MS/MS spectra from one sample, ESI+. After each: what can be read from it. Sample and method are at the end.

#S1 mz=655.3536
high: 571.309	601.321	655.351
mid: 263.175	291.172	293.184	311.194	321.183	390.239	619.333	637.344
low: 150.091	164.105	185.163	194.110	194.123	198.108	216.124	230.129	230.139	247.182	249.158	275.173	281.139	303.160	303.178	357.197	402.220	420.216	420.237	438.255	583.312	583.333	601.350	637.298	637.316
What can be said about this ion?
Losses from the precursor: H2O to 637.344, 2 H2O to 619.333, 3 H2O to 601.321. Formula: undetermined. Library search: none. RT 15.7 min.

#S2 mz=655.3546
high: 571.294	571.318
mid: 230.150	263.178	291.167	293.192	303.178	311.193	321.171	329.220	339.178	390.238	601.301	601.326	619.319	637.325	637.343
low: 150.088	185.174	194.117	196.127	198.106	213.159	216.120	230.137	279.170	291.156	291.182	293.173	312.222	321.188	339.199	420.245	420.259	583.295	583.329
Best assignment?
Losses from the precursor: H2O to 637.343, 3 H2O to 601.326. Formula: undetermined. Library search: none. RT 15.7 min.

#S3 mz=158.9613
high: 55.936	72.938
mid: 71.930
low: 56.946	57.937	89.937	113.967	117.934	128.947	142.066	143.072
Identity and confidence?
Reads as inorganic or metal-containing ion. Confidence 0.80. RT 15.7 min.

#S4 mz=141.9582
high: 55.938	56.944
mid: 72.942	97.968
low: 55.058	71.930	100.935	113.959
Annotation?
Reads as inorganic or metal-containing ion. Confidence 0.80. RT 15.8 min.

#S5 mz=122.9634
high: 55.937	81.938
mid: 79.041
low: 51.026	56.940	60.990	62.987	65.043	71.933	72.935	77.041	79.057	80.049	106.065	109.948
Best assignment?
Reads as inorganic or metal-containing ion. Confidence 0.80. RT 15.8 min.

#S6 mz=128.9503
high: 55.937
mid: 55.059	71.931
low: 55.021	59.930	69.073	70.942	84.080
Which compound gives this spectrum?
Reads as inorganic or metal-containing ion. Confidence 0.80. RT 15.8 min.

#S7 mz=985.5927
high: 493.303
mid: 281.148
low: 213.158	312.225 [C11H30N5O5+]
Identity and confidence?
Ion formula probably C50H81N8O12+. Confidence 0.85. RT 15.9 min.

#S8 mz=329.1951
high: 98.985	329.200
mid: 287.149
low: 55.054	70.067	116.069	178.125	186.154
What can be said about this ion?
Losses from the precursor: C3H6 to 287.149. Fragments with one fitting formula: 55.054 C4H7+. Formula: undetermined. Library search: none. RT 16.0 min.

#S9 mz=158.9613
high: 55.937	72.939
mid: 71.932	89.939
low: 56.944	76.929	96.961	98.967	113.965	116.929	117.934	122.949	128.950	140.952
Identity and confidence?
Reads as inorganic or metal-containing ion. Confidence 0.80. RT 16.0 min.

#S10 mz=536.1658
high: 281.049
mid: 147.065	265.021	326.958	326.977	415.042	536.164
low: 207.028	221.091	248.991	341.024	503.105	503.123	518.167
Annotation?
Reads as siloxane background ion. Confidence 0.95. RT 16.0 min.

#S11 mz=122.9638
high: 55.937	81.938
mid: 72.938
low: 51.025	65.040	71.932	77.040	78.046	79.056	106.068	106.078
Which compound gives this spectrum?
Reads as inorganic or metal-containing ion. Confidence 0.80. RT 16.0 min.

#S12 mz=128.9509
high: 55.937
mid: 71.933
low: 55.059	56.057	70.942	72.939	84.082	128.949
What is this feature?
Reads as inorganic or metal-containing ion. Confidence 0.80. RT 16.0 min.

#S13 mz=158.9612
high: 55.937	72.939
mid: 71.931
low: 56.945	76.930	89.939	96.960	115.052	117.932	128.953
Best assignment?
Reads as inorganic or metal-containing ion. Confidence 0.80. RT 16.0 min.

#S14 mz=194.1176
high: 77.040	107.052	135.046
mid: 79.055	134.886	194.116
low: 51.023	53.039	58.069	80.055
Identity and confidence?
Ion formula probably C11H16NO2+. The call may need more than this one scan. Some main peaks are unassigned, so the spectrum may be mixed. RT 16.0 min.

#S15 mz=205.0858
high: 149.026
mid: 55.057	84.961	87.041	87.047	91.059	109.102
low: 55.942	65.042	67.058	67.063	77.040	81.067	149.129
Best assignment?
Ion formula probably C12H13O3+. The call may need more than this one scan. Some main peaks are unassigned, so the spectrum may be mixed. RT 16.1 min.

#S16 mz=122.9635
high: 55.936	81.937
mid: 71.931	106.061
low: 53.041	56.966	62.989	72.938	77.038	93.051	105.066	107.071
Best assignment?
Reads as inorganic or metal-containing ion. Confidence 0.80. RT 16.1 min.

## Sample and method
Source given for the study: vinegar
MS platform: Agilent 5977B,  TripleTOF5600
Material: commercial vinegar
Project: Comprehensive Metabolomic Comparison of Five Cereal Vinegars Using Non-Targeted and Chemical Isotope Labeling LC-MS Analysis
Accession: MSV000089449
